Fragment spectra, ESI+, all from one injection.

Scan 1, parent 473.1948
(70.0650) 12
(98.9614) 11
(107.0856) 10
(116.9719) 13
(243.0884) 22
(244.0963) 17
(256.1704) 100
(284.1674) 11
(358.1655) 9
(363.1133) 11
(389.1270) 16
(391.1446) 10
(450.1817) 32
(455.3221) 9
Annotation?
By mass alone: 107.0856 C8H11+, 70.0650 C4H8N+. Eluted at 9.0 min.

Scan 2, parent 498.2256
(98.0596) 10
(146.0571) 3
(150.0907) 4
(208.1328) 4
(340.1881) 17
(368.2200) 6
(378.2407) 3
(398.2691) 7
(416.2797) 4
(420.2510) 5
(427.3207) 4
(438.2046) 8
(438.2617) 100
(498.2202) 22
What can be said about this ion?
Ion formula C26H37KNO6+; adduct and structure open. This ion alone may not settle the call. Eluted at 9.1 min.

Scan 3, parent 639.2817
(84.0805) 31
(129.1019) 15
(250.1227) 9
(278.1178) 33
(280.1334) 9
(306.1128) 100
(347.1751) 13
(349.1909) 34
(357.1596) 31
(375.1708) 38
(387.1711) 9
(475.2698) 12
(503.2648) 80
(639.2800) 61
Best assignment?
By mass alone: 84.0805 C5H10N+. Often a marker: 84.0805 (lysine or pipecolate immonium); isomers are possible. Candidate ion formulas, none certain: C36H39N4O7+ (100% of fragment height). Eluted at 9.1 min.

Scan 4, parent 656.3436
(91.0542) 23 C7H7+
(98.0600) 54 C5H8NO+
(110.0965) 18 C7H12N+
(128.1070) 19 C7H14NO+
(154.0863) 44 C8H12NO2+
(180.1386) 17 C11H18NO+
(180.1750) 17 C12H22N+
(208.1335) 17 C12H18NO2+
(268.1550) 28 C14H22NO4+
(316.2280) 50 C20H30NO2+
(442.2598) 21 C26H36NO5+
(552.3320) 17 C33H46NO6+ loss of C3H4O4
(578.3118) 20 C34H44NO7+ loss of C2H6O3
(596.3220) 100 C34H46NO8+ loss of C2H4O2
Annotation?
Tentative composition C36H50NO10+. (p = 0.57). Eluted at 9.1 min.

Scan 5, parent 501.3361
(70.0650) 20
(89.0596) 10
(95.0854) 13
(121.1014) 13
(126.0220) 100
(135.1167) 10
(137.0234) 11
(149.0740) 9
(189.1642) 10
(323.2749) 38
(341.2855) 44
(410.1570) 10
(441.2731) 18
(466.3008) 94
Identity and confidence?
[M+NH4]+ of C26H45NO5S; probably Taurolithocholic acid, CC(CCC(=O)NCCS(=O)(=O)O)C1CCC2C3CCC4CC(O)CCC4(C)C3CCC12C or a near isomer. Eluted at 9.1 min.

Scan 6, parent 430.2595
(70.0651) 100 C4H8N+
(71.0684) 27
(76.0392) 46 C2H6NO2+
(97.0649) 27 C6H9O+
(112.0868) 29
(115.0867) 45
(116.0708) 62 C5H10NO2+
(158.0928) 95
(159.0958) 29
(175.1193) 69
(176.1228) 30
(319.2437) 21
(337.2543) 36
(395.3135) 21
Which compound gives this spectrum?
Tentative composition C25H36NO5+. (p = 0.66). Eluted at 9.1 min.

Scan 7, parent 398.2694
(81.0697) 57 C6H9+
(95.0854) 58 C7H11+
(98.0600) 100 C5H8NO+
(105.0699) 34 C8H9+
(107.0854) 42 C8H11+
(109.1011) 38 C8H13+
(119.0855) 39 C9H11+
(145.1013) 71 C11H13+
(147.1170) 38 C11H15+
(154.0863) 33 C8H12NO2+
(159.1171) 42 C12H15+
(208.1337) 46 C12H18NO2+ loss of C13H18O
(209.1369) 53
(383.3326) 44
Annotation?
Tentative composition C25H36NO3+. (p = 0.61). Eluted at 9.1 min.

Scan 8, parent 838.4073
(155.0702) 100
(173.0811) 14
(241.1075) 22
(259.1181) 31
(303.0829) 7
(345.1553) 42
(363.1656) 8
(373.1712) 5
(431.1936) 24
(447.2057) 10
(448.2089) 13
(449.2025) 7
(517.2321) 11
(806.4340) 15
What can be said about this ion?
By mass alone: 173.0811 C8H13O4+, 155.0702 C8H11O3+. Eluted at 9.1 min.

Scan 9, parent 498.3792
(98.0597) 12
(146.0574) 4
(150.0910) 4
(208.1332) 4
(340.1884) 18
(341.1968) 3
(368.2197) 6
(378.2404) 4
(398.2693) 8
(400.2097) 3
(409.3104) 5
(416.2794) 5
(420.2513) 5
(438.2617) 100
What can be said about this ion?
Ion formula C28H52NO6+; adduct and structure open. A better scan would help confirm this. Some main peaks are unassigned, so the spectrum may be mixed. Eluted at 9.0 min.

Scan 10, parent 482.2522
(98.0596) 11 C5H8NO+
(105.0696) 2
(119.0851) 3
(145.1007) 4 C11H13+
(154.0858) 2
(208.1331) 3
(308.1984) 6 C19H27NNaO+ loss of C7H10O5
(352.1880) 31 C20H27NNaO3+ loss of C6H10O3
(356.2579) 4 C23H34NO2+ loss of C3H3NaO4
(378.2405) 64 C23H33NNaO2+ loss of C3H4O4
(400.2485) 12 C24H34NO4+ loss of C2H3NaO2
(422.2304) 97 C24H33NNaO4+ loss of C2H4O2
(438.2618) 11 C25H37NNaO4+ loss of CO2
(482.2511) 100 precursor
Best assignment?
Tentatively Spliceostatin E, CC(=O)OC(C)C=CC(=O)NC1CC(C)C(CC=C(C)C=CC2CC(C)=CC(=O)O2)OC1C (C26H37NO6, [M+Na]+). (p = 0.66). Eluted at 9.1 min.
Structure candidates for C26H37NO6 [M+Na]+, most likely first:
- Spliceostatin E, CC(=O)OC(C)C=CC(=O)NC1CC(C)C(CC=C(C)C=CC2CC(C)=CC(=O)O2)OC1C: 0.66
- other: 0.34

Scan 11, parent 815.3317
(195.0623) 30 C8H12NaO4+
(213.0732) 8 C8H14NaO5+
(281.0994) 74 C12H18NaO6+
(299.1100) 15 C12H20NaO7+
(367.1358) 62 C16H24NaO8+
(385.1473) 18 C16H26NaO9+
(453.1725) 46 C20H30NaO10+
(471.1830) 23 C20H32NaO11+
(539.2087) 29 C24H36NaO12+
(557.2198) 17 C24H38NaO13+
(625.2452) 17 C28H42NaO14+ loss of C8H14O5
(643.2573) 11 C28H44NaO15+ loss of C8H12O4
(711.2808) 9
(815.3278) 100 precursor
Best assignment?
[M+Na]+ of C36H56O19, probably CC(O)CC(=O)OC(C)CC(=O)OC(C)CC(=O)OC(C)CC(=O)OC(C)CC(=O)OC(C)CC(=O)OC(C)CC(=O)OC(C)CC(=O)OC(C)CC(=O)O. Class: Carboxylic acids and derivatives. (p = 0.79). Eluted at 9.1 min.
Structure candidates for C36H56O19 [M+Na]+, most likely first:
- CC(O)CC(=O)OC(C)CC(=O)OC(C)CC(=O)OC(C)CC(=O)OC(C)CC(=O)OC(C)CC(=O)OC(C)CC(=O)OC(C)CC(=O)OC(C)CC(=O)O: 0.79
- other: 0.21

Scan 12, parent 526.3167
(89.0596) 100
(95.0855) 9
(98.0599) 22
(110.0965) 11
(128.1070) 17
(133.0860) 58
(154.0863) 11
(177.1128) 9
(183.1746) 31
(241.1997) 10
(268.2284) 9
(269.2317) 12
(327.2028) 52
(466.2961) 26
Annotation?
Neutral losses: C2H4O2 to 466.2961. By mass alone: 154.0863 C8H12NO2+, 133.0860 C6H13O3+, 128.1070 C7H14NO+, 110.0965 C7H12N+, 98.0599 C5H8NO+, 95.0855 C7H11+, 89.0596 C4H9O2+. Often a marker: 133.0860 (polyethylene glycol unit), 89.0596 (polyethylene glycol unit); isomers are possible. Eluted at 9.1 min.

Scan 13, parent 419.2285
(69.0334) 100 C4H5O+
(84.0807) 7 C5H10N+
(87.0440) 34 C4H7O2+
(95.0854) 8 C7H11+
(109.1011) 5 C8H13+
(113.0961) 13 C7H13O+
(155.0704) 4
(161.1175) 4 C8H17O3+
(175.1483) 6 C13H19+
(213.1643) 12 C16H21+
(231.1755) 5
(237.1394) 4 C16H17N2+ loss of C5H14N2O5
(365.2857) 8
(383.2969) 6
Identity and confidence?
Tentative composition C21H31N4O5+. This spectrum alone may not be enough to confirm it. (p = 0.56). Eluted at 9.2 min.
Structure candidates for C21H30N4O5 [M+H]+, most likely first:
- CC(C)C1NC(=O)CNC(=O)C(Cc2ccc(O)cc2)NC(=O)C(C(C)C)NC1=O (in silico): 0.09
- CC(C)C1NC(=O)C(Cc2ccc(O)cc2)NC(=O)CNC(=O)C(C(C)C)NC1=O (in silico): 0.04
- other: 0.87

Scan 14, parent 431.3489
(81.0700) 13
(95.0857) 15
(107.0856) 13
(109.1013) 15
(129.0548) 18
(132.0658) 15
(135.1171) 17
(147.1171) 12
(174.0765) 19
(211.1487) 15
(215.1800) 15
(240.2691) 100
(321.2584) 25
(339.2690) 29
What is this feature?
By mass alone: 174.0765 C7H12NO4+, 147.1171 C11H15+, 135.1171 C10H15+, 132.0658 C5H10NO3+, 129.0548 C6H9O3+, 109.1013 C8H13+, 107.0856 C8H11+, 95.0857 C7H11+, 81.0700 C6H9+. Candidate ion formulas, none certain: C23H47N2O5+ (88% of fragment height). Eluted at 9.2 min.

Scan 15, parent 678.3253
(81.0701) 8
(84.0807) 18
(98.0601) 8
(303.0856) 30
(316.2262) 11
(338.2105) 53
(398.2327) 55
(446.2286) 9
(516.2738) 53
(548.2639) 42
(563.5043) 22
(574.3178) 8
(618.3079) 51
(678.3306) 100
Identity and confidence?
Neutral losses: C6H10O5 to 516.2738. By mass alone: 98.0601 C5H8NO+, 84.0807 C5H10N+, 81.0701 C6H9+. Often a marker: 84.0807 (lysine or pipecolate immonium); isomers are possible. Candidate ion formulas, none certain: C36H49NNaO10+ (85% of fragment height). Eluted at 9.1 min.

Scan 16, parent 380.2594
(69.0697) 19 C5H9+
(81.0697) 16 C6H9+
(97.0647) 18 C6H9O+
(98.0599) 100 C5H8NO+
(107.0854) 18 C8H11+
(110.0964) 33 C7H12N+
(154.0862) 21 C8H12NO2+
(157.1013) 24 C12H13+
(159.1169) 23 C12H15+
(171.1172) 54 C13H15+
(183.1168) 19 C14H15+ loss of C11H19NO2
(211.1488) 26 C16H19+ loss of C9H15NO2
(225.1638) 20 C17H21+ loss of C8H13NO2
(380.2597) 55 precursor
Which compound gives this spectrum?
Tentative composition C25H34NO2+. Possibly formed in the source. (p = 0.89). Eluted at 9.1 min.

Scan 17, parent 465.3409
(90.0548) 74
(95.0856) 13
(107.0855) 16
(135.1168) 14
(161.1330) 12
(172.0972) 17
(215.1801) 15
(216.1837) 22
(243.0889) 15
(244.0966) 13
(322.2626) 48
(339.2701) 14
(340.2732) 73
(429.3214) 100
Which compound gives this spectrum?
Tentative composition C27H46NO5+. What was isolated is the M+1 isotope of that ion. Eluted at 9.1 min.

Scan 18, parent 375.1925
(91.0541) 17 C7H7+
(92.0575) 6
(159.0921) 8 C10H11N2+
(160.0996) 18 C10H12N2+•
(172.1122) 6 C12H14N+
(175.0867) 21 C10H11N2O+
(186.1154) 6
(201.1390) 100 C13H17N2+ loss of C7H10O5
(245.1291) 67 C14H17N2O2+ loss of C6H10O3
(249.0876) 8 C12H13N2O4+ loss of C8H14O
(283.2844) 6
(301.1194) 14 C16H17N2O4+ loss of C4H10O
(319.1299) 28 C16H19N2O5+ loss of C4H8
(375.1945) 22 precursor
Best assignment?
Tentative composition C20H27N2O5+. (p = 0.51). Eluted at 9.2 min.

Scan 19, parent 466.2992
(81.0698) 23 C6H9+
(95.0855) 21 C7H11+
(109.1012) 18 C8H13+
(121.1012) 19 C9H13+
(126.0220) 86 C2H8NO3S+
(128.0177) 100
(135.1169) 28 C10H15+
(149.1326) 24 C11H17+
(163.1483) 16 C12H19+
(177.1276) 17 C12H17O+
(323.2737) 31 C24H35+ loss of C2H9NO4S
(325.2805) 21
(341.2841) 34 C24H37O+ loss of C2H7NO3S
(343.2907) 25
Which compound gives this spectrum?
Ion formula C26H44NO4S+; adduct and structure open. Class: Steroids and steroid derivatives. (p = 1.00). Eluted at 9.1 min.

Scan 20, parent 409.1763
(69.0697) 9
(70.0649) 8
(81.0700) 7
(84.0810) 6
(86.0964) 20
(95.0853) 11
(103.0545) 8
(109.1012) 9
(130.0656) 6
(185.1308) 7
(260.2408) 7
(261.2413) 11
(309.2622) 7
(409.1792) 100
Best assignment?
By mass alone: 130.0656 C9H8N+, 109.1012 C8H13+, 103.0545 C8H7+, 95.0853 C7H11+, 86.0964 C5H12N+, 84.0810 C5H10N+, 81.0700 C6H9+, 70.0649 C4H8N+, 69.0697 C5H9+. Often a marker: 130.0656 (indole methylene), 86.0964 (leucine or isoleucine immonium), 84.0810 (lysine or pipecolate immonium); isomers are possible. Eluted at 9.2 min.

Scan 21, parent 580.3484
(98.0600) 54 C5H8NO+
(99.0440) 13 C5H7O2+
(110.0964) 19 C7H12N+
(128.1070) 23 C7H14NO+
(154.0863) 44 C8H12NO2+
(159.1167) 11 C12H15+
(180.1385) 17 C11H18NO+
(208.1334) 23 C12H18NO2+
(296.1860) 21 C16H26NO4+
(316.2274) 75 C20H30NO2+
(442.2590) 23
(448.3056) 19 C26H42NO5+ loss of C5H8O4
(474.2848) 21 C27H40NO6+ loss of C4H10O3
(492.2949) 100 C27H42NO7+ loss of C4H8O2
What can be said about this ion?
Likely formula C31H49NO9 ([M+H]+, ion C31H50NO9+). (p = 0.82). Eluted at 9.1 min.

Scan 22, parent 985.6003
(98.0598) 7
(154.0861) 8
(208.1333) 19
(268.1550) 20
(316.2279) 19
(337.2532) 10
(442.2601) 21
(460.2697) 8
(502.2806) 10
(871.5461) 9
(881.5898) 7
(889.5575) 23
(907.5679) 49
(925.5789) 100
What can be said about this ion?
Neutral losses: C2H4O2 to 925.5789. By mass alone: 154.0861 C8H12NO2+, 98.0598 C5H8NO+. Eluted at 9.1 min.

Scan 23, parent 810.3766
(87.0438) 17 C4H7O2+
(105.0549) 2
(155.0703) 100 C8H11O3+
(173.0810) 12 C8H13O4+
(191.0912) 2
(241.1075) 19 C12H17O5+
(259.1183) 25 C12H19O6+
(277.1294) 4 C12H21O7+
(327.1440) 3
(345.1554) 30 C16H25O8+
(363.1662) 7 C16H27O9+
(431.1935) 15 C23H29NO7+•
(449.2046) 4
(517.2277) 4 C24H37O12+
Which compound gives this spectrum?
[M+NH4]+ of C36H56O19, probably CC(O)CC(=O)OC(C)CC(=O)OC(C)CC(=O)OC(C)CC(=O)OC(C)CC(=O)OC(C)CC(=O)OC(C)CC(=O)OC(C)CC(=O)OC(C)CC(=O)O. Class: Carboxylic acids and derivatives. (p = 0.75). Eluted at 9.1 min.
Structure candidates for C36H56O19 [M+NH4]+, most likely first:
- CC(O)CC(=O)OC(C)CC(=O)OC(C)CC(=O)OC(C)CC(=O)OC(C)CC(=O)OC(C)CC(=O)OC(C)CC(=O)OC(C)CC(=O)OC(C)CC(=O)O: 0.75
- other: 0.25

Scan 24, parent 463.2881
(69.0334) 50 C4H5O+
(81.0697) 53 C6H9+
(95.0855) 61 C7H11+
(105.0698) 34 C8H9+
(107.0855) 53 C8H11+
(109.1011) 39 C8H13+
(119.0855) 38 C9H11+
(145.1014) 42 C11H13+
(147.1170) 39 C11H15+
(159.1171) 44 C12H15+
(214.1680) 43
(256.2151) 43
(366.3253) 100
(384.3365) 79
Which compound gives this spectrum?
Ion formula C27H43O4S+; adduct and structure open. This ion alone may not settle the call. (p = 0.95). Eluted at 9.1 min.

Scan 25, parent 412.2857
(76.0392) 81 C2H6NO2+
(107.0855) 40 C8H11+
(158.0815) 71 C7H12NO3+
(159.1172) 47 C12H15+
(185.1329) 35 C14H17+
(199.1486) 47 C15H19+
(209.1330) 81 C16H17+
(213.1645) 62 C16H21+ loss of C10H17NO3
(227.1438) 56 C16H19O+ loss of C10H19NO2
(227.1800) 36 C17H23+ loss of C9H15NO3
(270.1867) 47
(319.2437) 82
(337.2542) 100
(412.2872) 66 precursor
Best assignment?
Likely formula C26H41NO5 ([M+H-2H2O]+, ion C26H38NO3+). Class: Steroids and steroid derivatives. (p = 0.90). Eluted at 9.2 min.

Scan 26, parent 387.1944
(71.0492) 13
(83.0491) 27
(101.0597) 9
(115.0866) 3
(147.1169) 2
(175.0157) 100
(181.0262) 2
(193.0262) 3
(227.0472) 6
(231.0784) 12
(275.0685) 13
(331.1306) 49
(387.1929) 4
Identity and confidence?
Tentative composition C21H27N2O5+. Eluted at 9.2 min.

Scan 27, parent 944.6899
(172.0963) 3
(215.1805) 2
(321.2582) 7 C24H33+
(339.2682) 16 C24H35O+
(423.2353) 2
(428.3161) 100 C27H42NO3+
(429.3440) 10
(446.3263) 23 C27H44NO4+
(464.3365) 23 C27H46NO5+
(482.2488) 6
(483.2546) 6 C32H35O4+
(484.2555) 6 C24H38NO9+
(485.2605) 2
Best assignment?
Tentative composition C54H94N3O10+. This ion alone may not settle the call. (p = 0.73). Eluted at 9.0 min.

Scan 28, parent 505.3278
(98.0600) 16 C5H8NO+
(110.0964) 4
(128.1069) 4 C7H14NO+
(145.1012) 6 C11H13+
(154.0862) 11 C8H12NO2+
(159.1169) 5 C12H15+
(180.1385) 4
(185.1326) 4 C14H17+
(208.1333) 14 C12H18NO2+
(240.2687) 16 C16H34N+
(268.1544) 6 C14H22NO4+
(285.1852) 4 C19H25O2+
(382.2379) 10
(400.2480) 100 C24H34NO4+ loss of C4H11NO2
What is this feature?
Likely formula C28H41NO6 ([M+NH4]+, ion C28H45N2O6+). (p = 0.80). Eluted at 9.1 min.
Structure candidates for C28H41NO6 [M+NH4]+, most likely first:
- CC(C=CC1CC(C)=CC(=O)O1)=CCC1OC(C)C(NC(=O)C=CC(C)OC(=O)C(C)C)CC1C (in silico): 0.12
- other: 0.88

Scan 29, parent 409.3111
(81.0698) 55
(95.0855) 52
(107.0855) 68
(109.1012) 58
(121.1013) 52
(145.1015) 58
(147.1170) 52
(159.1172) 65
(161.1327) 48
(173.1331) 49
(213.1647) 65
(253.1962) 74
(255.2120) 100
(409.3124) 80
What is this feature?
By mass alone: 173.1331 C13H17+, 161.1327 C12H17+, 159.1172 C12H15+, 147.1170 C11H15+, 145.1015 C11H13+, 121.1013 C9H13+, 109.1012 C8H13+, 107.0855 C8H11+, 95.0855 C7H11+, 81.0698 C6H9+. Eluted at 9.0 min.

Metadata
Organism: Burkholderia
Instrument: Orbitrap ID-X
Method: Orbitrap ID-X LC-MS/MS
Extract: butanol
Medium: 2S4G
Project: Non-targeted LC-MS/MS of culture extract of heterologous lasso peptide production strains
